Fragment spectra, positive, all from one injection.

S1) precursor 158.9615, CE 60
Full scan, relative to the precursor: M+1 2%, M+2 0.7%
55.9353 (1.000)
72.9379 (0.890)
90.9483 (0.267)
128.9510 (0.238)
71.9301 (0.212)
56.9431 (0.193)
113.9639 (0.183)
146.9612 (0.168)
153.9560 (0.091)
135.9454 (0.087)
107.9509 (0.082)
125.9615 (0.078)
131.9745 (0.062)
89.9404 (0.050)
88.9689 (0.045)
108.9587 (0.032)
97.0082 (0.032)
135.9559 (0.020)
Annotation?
Reads as inorganic or metal-containing ion. Confidence 0.80. It comes off at 1 s.

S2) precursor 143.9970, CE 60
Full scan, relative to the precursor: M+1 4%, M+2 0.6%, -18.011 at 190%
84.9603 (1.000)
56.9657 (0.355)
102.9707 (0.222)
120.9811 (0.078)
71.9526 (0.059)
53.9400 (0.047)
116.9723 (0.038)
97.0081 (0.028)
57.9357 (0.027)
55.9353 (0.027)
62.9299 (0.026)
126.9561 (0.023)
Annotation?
Reads as inorganic or metal-containing ion. Confidence 0.80. It comes off at 1 s.

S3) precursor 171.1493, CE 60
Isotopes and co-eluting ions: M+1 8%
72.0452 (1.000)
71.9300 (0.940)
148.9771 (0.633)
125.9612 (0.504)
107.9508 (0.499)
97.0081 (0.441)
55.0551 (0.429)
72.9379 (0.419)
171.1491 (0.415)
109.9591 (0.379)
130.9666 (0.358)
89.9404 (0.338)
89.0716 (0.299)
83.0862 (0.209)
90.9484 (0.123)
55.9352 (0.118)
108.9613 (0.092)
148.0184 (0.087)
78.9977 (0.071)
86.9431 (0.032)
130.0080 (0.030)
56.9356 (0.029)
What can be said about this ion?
[M+H]+ of C9H18N2O; best candidate, uncertain: 3-Cyclohexyl-1,1-dimethylurea, CN(C)C(=O)NC1CCCCC1. Much of the strong signal is not assigned to this ion. It comes off at 1 s.

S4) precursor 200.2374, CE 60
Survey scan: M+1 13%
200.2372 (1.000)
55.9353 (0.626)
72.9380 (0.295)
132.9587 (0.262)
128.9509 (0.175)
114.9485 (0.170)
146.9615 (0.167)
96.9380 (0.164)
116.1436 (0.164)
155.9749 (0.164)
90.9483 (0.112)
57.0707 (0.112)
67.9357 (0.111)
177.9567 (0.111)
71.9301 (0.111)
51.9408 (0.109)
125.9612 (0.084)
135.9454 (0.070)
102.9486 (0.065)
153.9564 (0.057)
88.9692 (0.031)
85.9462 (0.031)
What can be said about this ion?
Best ion formula, uncertain: C13H30N+. This spectrum alone may not be enough to confirm it. Much of the strong signal is not assigned to this ion. It comes off at 1 s.

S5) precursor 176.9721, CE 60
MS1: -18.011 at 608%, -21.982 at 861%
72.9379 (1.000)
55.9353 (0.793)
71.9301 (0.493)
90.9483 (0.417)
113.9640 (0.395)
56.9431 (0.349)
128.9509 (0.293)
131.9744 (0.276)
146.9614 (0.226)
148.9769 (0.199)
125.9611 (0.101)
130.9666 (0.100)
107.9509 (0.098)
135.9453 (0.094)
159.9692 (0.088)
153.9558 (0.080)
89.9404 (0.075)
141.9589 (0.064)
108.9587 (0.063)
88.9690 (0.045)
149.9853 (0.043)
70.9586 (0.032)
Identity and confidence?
Reads as inorganic or metal-containing ion. Confidence 0.80. It comes off at 2 s.

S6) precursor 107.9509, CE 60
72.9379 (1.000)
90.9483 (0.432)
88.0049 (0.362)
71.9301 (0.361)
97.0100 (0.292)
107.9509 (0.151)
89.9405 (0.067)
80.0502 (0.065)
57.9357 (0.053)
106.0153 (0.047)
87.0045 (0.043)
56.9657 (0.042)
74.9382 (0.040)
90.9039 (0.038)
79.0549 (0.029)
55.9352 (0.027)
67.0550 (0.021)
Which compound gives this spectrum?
Reads as inorganic or metal-containing ion. Confidence 0.80. It comes off at 2 s.

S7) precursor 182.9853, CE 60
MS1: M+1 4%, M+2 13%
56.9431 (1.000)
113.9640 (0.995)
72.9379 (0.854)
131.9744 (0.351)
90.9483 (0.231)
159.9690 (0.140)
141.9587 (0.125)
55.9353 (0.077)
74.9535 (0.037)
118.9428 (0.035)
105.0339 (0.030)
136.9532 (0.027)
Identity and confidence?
Reads as inorganic or metal-containing ion. Confidence 0.80. It comes off at 2 s.

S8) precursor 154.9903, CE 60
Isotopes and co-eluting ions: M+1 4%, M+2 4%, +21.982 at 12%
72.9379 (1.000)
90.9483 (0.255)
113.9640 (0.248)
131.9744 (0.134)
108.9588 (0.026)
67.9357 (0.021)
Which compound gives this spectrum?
Reads as inorganic or metal-containing ion. Confidence 0.80. It comes off at 3 s.

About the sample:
Source: Rattus norvegicus
Acquired on: Thermo Q Exactive Orbitrap
Sample metadata: treatment: Rhododendron molle extract; dose: 0.07875 g/kg body weight; time: 2 weeks; health: CCl4-induced liver fibrosis; material: feces; concentration: 0.07875g/kg (body weight)
Dataset: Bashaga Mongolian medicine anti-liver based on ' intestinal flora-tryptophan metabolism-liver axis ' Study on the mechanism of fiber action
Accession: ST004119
